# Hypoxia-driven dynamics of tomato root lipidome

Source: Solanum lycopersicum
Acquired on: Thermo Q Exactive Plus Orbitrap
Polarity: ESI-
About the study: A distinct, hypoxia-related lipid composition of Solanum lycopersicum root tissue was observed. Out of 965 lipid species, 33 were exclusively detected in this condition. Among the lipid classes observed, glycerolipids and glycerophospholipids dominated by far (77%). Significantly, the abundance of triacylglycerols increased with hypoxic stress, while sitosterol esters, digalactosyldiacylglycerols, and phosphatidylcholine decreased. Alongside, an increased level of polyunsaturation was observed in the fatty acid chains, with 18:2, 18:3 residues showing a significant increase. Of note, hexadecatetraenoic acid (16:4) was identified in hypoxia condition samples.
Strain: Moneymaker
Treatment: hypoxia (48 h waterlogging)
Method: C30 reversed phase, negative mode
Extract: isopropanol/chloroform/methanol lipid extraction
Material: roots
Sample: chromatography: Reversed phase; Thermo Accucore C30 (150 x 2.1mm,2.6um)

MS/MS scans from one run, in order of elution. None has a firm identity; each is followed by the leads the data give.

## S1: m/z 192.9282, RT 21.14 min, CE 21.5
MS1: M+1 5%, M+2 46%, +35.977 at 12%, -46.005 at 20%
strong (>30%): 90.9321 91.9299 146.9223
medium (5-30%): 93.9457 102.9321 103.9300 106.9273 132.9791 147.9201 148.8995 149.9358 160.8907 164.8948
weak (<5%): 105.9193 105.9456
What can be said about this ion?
Reads as inorganic or metal-containing ion. Estimated probability 0.80.

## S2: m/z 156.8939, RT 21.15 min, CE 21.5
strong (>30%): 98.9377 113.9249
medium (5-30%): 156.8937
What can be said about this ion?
Reads as inorganic or metal-containing ion. Estimated probability 0.80. The spectrum may be mixed.

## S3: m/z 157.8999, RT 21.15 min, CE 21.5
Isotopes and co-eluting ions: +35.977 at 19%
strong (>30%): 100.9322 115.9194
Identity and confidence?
Reads as inorganic or metal-containing ion. Estimated probability 0.80.

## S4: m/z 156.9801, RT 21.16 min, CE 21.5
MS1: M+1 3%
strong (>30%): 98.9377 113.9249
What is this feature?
Reads as inorganic or metal-containing ion. Estimated probability 0.80.

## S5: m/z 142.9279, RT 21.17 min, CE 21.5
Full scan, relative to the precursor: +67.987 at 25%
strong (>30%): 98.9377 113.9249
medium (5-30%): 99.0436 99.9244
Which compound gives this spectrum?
Reads as inorganic or metal-containing ion. Estimated probability 0.80.

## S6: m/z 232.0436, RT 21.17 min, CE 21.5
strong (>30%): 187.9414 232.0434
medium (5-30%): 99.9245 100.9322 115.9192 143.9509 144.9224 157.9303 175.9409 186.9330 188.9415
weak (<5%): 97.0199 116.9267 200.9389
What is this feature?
Reads as inorganic or metal-containing ion. Estimated probability 0.80. The spectrum may be mixed.

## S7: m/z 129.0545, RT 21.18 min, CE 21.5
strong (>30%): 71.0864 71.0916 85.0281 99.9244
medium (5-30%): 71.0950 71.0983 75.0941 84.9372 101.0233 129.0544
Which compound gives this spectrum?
Unknown. The spectrum may be mixed.

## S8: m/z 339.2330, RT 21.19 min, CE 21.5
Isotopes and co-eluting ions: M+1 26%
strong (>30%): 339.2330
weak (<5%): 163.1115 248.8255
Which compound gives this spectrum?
Ion formula C23H31O2-; adduct and structure open.

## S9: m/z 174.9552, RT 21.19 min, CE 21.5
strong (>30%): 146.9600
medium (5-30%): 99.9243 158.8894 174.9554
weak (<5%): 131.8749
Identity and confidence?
Reads as inorganic or metal-containing ion. This scan alone may not settle the call. Estimated probability 0.78.

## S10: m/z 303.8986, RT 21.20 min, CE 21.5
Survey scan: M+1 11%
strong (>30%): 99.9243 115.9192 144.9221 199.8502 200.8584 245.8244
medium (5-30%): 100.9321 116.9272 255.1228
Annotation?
Reads as inorganic or metal-containing ion. Estimated probability 0.80.

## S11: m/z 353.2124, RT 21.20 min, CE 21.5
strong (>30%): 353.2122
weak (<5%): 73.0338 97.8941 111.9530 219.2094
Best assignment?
Best ion formula, uncertain: C23H29O3-. This scan alone may not settle the call.

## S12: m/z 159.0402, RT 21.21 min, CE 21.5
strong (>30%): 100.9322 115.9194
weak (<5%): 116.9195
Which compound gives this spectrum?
Reads as inorganic or metal-containing ion. Estimated probability 0.80. The spectrum may be mixed.

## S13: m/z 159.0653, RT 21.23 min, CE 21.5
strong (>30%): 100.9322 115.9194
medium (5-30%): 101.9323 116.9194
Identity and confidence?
Reads as inorganic or metal-containing ion. Estimated probability 0.80. The spectrum may be mixed.

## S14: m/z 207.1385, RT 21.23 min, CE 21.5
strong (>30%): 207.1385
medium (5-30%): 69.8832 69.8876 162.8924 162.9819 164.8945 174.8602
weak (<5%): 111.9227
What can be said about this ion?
Reads as inorganic or metal-containing ion. Estimated probability 0.80. The spectrum may be mixed.

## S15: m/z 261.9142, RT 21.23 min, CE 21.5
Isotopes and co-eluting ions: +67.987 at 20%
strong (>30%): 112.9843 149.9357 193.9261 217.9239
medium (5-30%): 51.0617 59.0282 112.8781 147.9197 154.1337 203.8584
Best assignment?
Reads as inorganic or metal-containing ion. Estimated probability 0.80.
